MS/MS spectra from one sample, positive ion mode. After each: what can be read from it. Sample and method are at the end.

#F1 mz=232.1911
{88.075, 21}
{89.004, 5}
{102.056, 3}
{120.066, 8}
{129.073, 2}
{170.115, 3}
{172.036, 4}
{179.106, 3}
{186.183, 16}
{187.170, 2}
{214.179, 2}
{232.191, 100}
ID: Likely formula C12H25NO3 ([M+H]+, ion C12H26NO3+). A better scan would help confirm this. Estimated probability 0.81. Eluted at 166 s.
Annotated peaks: m/z 88.075 C4H10NO+; m/z 102.056 C4H8NO2+; m/z 120.066 C4H10NO3+; m/z 187.170 C11H23O2+ loss of CH3NO; m/z 232.191 C12H26NO3+ precursor

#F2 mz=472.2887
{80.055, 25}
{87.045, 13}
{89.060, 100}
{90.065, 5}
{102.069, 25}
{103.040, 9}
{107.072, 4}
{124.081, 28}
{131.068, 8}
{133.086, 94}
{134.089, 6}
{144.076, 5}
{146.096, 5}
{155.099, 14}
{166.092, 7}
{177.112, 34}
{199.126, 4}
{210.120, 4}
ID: Fragments with one fitting formula: 144.076 C5H10N3O2+, 103.040 C4H7O3+, 89.060 C4H9O2+, 87.045 C4H7O2+. Often a marker: 89.060 (polyethylene glycol unit); isomers are possible. Eluted at 166 s.

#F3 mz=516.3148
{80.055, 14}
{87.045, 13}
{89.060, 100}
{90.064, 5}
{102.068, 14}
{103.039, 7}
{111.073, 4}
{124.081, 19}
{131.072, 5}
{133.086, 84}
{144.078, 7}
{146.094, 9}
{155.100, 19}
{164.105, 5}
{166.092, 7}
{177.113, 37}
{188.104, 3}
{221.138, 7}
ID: Fragments with one fitting formula: 133.086 C6H13O3+, 103.039 C4H7O3+, 89.060 C4H9O2+, 87.045 C4H7O2+. Often a marker: 133.086 (polyethylene glycol unit), 89.060 (polyethylene glycol unit); isomers are possible. Eluted at 167 s.

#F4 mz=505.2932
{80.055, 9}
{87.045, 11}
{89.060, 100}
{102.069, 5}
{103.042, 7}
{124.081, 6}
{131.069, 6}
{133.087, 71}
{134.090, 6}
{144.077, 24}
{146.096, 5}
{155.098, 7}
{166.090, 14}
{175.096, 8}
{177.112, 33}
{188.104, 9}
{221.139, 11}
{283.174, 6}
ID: Fragments with one fitting formula: 133.087 C6H13O3+, 89.060 C4H9O2+, 87.045 C4H7O2+. Often a marker: 133.087 (polyethylene glycol unit), 89.060 (polyethylene glycol unit); isomers are possible. Eluted at 167 s.

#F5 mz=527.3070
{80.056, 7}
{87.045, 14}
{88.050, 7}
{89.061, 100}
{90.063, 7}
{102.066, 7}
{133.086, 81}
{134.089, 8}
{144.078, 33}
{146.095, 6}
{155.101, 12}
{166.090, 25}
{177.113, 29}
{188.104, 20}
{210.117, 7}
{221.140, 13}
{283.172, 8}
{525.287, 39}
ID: Fragments with one fitting formula: 102.066 C3H8N3O+, 89.061 C4H9O2+, 87.045 C4H7O2+. Often a marker: 89.061 (polyethylene glycol unit); isomers are possible. Eluted at 168 s.

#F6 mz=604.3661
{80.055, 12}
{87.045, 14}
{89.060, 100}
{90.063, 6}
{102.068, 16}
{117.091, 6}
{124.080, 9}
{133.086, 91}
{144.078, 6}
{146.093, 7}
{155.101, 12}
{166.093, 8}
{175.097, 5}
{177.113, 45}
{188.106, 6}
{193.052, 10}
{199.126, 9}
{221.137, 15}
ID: Fragments with one fitting formula: 89.060 C4H9O2+, 87.045 C4H7O2+. Often a marker: 89.060 (polyethylene glycol unit); isomers are possible. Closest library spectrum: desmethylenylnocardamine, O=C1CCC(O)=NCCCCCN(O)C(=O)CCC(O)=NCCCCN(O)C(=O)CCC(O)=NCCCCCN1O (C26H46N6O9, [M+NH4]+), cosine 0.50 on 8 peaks; too weak to name it. Eluted at 170 s.

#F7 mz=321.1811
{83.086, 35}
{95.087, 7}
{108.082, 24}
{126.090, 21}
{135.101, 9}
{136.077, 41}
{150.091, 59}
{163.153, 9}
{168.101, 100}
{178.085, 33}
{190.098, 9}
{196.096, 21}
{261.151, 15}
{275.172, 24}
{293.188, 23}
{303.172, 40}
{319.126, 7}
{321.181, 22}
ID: Likely formula C17H24N2O4 ([M+H]+, ion C17H25N2O4+). A better scan would help confirm this. Estimated probability 0.90. Eluted at 171 s.
Annotated peaks: m/z 83.086 C6H11+; m/z 136.077 C8H10NO+; m/z 150.091 C9H12NO+; m/z 178.085 C10H12NO2+; m/z 261.151 C16H21O3+ loss of CH4N2O; m/z 293.188 C16H25N2O3+ loss of CO; m/z 303.172 C17H23N2O3+ loss of H2O; m/z 321.181 C17H25N2O4+ precursor

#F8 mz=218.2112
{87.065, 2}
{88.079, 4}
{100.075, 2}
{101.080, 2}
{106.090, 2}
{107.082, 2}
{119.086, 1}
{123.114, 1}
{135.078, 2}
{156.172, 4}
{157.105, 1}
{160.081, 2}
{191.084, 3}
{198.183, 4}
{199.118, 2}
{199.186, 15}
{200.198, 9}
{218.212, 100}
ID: Best ion formula, uncertain: C12H28NO2+. Eluted at 173 s.

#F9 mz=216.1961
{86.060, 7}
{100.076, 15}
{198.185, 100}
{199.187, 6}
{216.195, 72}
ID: Likely formula C12H25NO2 ([M+H]+, ion C12H26NO2+). A better scan would help confirm this. Estimated probability 0.74. Eluted at 173 s.
Annotated peaks: m/z 86.060 C4H8NO+; m/z 100.076 C5H10NO+; m/z 198.185 C12H24NO+ loss of H2O; m/z 216.195 C12H26NO2+ precursor

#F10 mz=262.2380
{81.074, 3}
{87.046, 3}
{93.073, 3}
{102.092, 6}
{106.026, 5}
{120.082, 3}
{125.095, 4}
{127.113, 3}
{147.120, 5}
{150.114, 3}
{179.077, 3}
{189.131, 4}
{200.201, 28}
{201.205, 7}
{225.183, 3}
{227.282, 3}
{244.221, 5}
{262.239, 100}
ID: Likely formula C14H31NO3 ([M+H]+, ion C14H32NO3+). Eluted at 174 s.

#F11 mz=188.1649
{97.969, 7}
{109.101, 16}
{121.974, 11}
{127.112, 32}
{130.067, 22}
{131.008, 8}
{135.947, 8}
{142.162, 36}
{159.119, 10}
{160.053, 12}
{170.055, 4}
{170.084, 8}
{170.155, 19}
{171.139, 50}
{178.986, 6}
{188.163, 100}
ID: Losses from the precursor: NH3 to 171.139, H2O to 170.155. Fragments with one fitting formula: 171.139 C10H19O2+, 170.155 C10H20NO+. Eluted at 175 s.

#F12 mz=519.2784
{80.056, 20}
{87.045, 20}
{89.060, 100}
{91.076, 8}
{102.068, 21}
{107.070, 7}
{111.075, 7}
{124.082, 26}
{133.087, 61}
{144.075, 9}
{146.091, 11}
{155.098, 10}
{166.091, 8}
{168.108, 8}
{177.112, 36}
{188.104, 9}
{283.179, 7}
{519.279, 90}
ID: Likely formula C23H44O11 ([M+Na]+, ion C23H44NaO11+). Another ion of the same compound would help confirm this. Estimated probability 0.79. Eluted at 176 s.
Annotated peaks: m/z 87.045 C4H7O2+; m/z 89.060 C4H9O2+; m/z 91.076 C4H11O2+; m/z 107.070 C4H11O3+; m/z 133.087 C6H13O3+; m/z 177.112 C8H17O4+; m/z 519.279 C23H44NaO11+ precursor

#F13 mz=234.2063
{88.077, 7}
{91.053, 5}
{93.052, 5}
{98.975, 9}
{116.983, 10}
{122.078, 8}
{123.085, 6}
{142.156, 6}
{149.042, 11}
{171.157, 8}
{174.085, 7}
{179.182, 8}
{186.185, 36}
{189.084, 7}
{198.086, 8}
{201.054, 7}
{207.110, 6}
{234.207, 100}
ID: The ion is C12H28NO3+. A better scan would help confirm this. Eluted at 178 s.

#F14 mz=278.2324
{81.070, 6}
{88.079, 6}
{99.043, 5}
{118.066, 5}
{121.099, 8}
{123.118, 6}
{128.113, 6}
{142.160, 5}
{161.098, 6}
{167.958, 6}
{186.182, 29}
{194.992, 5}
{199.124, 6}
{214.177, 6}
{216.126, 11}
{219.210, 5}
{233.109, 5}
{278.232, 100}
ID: The ion is C14H32NO4+. A better scan would help confirm this. Eluted at 178 s.

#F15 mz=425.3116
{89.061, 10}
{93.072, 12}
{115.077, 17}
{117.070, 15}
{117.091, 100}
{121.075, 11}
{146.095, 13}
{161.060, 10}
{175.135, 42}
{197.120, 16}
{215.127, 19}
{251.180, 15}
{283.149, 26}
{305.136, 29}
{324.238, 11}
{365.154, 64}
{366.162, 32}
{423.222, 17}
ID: Tentatively PPG (7), CC(O)COC(C)COC(C)COC(C)COC(C)COC(C)COC(C)CO (C21H44O8, [M+H]+). Eluted at 181 s.

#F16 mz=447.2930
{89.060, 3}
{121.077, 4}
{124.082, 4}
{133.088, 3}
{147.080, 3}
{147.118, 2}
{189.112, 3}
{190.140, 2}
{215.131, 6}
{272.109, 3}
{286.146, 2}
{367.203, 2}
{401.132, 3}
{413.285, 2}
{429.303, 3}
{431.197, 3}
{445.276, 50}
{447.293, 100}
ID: Best ion formula, uncertain: C21H44NaO8+. Another ion of the same compound would help confirm this. Eluted at 183 s.

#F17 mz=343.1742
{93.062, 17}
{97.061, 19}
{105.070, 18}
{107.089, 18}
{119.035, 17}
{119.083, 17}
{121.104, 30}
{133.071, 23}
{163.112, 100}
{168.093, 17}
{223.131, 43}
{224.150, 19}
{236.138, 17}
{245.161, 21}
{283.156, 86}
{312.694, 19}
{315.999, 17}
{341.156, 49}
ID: Best ion formula, uncertain: C17H27O7+. Eluted at 183 s.

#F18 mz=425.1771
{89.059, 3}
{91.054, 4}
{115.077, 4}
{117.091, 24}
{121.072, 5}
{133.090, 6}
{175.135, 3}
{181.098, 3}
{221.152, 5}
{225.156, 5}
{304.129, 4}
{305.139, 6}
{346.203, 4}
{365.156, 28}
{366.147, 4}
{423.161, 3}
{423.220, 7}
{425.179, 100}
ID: Best ion formula, uncertain: C19H30NaO9+. A better scan would help confirm this. Estimated probability 0.70. Eluted at 183 s.
Annotated peaks: m/z 91.054 C7H7+; m/z 117.091 C6H13O2+; m/z 221.152 C12H22NaO2+; m/z 305.139 C17H21O5+; m/z 365.156 C17H26NaO7+ loss of C2H4O2; m/z 425.179 C19H30NaO9+ precursor

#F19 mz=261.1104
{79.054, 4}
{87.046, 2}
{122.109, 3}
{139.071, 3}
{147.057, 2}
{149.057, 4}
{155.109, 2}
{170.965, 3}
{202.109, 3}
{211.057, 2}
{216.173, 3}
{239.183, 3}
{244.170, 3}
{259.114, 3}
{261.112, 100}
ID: Best ion formula, uncertain: C13H18NaO4+. A better scan would help confirm this. Eluted at 184 s.

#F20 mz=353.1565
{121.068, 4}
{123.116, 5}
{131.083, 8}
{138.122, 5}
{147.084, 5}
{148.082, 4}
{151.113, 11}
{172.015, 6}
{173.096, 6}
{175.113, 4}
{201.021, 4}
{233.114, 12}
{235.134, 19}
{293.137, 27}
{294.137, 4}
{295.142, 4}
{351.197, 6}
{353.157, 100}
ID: Best ion formula, uncertain: C16H26NaO7+. Estimated probability 0.78. Eluted at 185 s.
Annotated peaks: m/z 123.116 C9H15+; m/z 151.113 C10H15O+; m/z 173.096 C12H13O+; m/z 175.113 C12H15O+; m/z 233.114 C12H18NaO3+; m/z 235.134 C14H19O3+; m/z 293.137 C14H22NaO5+ loss of C2H4O2; m/z 353.157 C16H26NaO7+ precursor

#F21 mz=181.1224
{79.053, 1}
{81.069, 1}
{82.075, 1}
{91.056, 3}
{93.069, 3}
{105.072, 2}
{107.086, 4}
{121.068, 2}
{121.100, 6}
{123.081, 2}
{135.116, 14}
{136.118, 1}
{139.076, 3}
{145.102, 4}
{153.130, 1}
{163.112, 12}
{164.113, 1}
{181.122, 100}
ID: Likely Dihydroactinidiolide, CC1(C)CCCC2(C)OC(=O)C=C12 (C11H16O2, [M+H]+). Likely class: Benzofurans. Estimated probability 0.82. Eluted at 187 s.
Chance of each structure for C11H16O2 [M+H]+: 0.82 Dihydroactinidiolide, CC1(C)CCCC2(C)OC(=O)C=C12; 0.18 something else
Annotated peaks: m/z 81.069 C6H9+; m/z 93.069 C7H9+ loss of C4H8O2; m/z 107.086 C8H11+ loss of C3H6O2; m/z 121.100 C9H13+ loss of C2H4O2; m/z 123.081 C8H11O+ loss of C3H6O; m/z 135.116 C10H15+ loss of CH2O2; m/z 139.076 C8H11O2+ loss of C3H6; m/z 145.102 C11H13+ loss of 2 H2O; m/z 163.112 C11H15O+ loss of H2O; m/z 181.122 C11H17O2+ precursor

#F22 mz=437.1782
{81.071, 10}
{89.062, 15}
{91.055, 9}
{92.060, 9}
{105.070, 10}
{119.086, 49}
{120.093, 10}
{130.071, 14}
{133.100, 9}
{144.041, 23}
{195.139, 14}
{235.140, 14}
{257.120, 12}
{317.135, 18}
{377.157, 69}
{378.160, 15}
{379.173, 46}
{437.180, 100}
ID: Best ion formula, uncertain: C20H30NaO9+. Estimated probability 0.69. Eluted at 189 s.
Annotated peaks: m/z 91.055 C7H7+; m/z 105.070 C8H9+; m/z 119.086 C9H11+; m/z 120.093 C9H12+•; m/z 195.139 C12H19O2+; m/z 317.135 C16H22NaO5+; m/z 377.157 C18H26NaO7+ loss of C2H4O2; m/z 437.180 C20H30NaO9+ precursor

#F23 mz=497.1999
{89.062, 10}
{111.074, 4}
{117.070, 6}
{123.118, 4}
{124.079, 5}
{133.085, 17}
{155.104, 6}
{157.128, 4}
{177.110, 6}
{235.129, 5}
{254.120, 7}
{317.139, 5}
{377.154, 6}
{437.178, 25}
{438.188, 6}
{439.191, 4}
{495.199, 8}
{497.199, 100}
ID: Best ion formula, uncertain: C22H34NaO11+. Eluted at 189 s.

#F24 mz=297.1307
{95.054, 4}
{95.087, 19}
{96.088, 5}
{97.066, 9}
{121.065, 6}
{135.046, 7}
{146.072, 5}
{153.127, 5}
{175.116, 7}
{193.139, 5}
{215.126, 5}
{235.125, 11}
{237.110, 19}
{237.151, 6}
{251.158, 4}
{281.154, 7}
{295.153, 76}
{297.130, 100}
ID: Best ion formula, uncertain: C13H22NaO6+. Eluted at 189 s.

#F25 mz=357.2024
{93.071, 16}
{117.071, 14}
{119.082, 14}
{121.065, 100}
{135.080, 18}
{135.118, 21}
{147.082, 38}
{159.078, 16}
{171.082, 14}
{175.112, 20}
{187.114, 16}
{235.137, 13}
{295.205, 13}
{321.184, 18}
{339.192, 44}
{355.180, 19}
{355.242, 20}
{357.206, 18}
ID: Best ion formula, uncertain: C20H30NaO4+. Another ion of the same compound would help confirm this. Estimated probability 0.88. Eluted at 190 s.
Annotated peaks: m/z 117.071 C9H9+; m/z 121.065 C8H9O+; m/z 135.080 C9H11O+; m/z 135.118 C10H15+; m/z 159.078 C9H12NaO+; m/z 175.112 C12H15O+; m/z 295.205 C19H28NaO+ loss of CH2O3; m/z 339.192 C20H28NaO3+ loss of H2O; m/z 357.206 C20H30NaO4+ precursor

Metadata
Species: Homo sapiens
MS platform: maXis
Run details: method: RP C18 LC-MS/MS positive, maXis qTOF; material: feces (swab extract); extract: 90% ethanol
Study: AMG 500 antibiotics 09222016
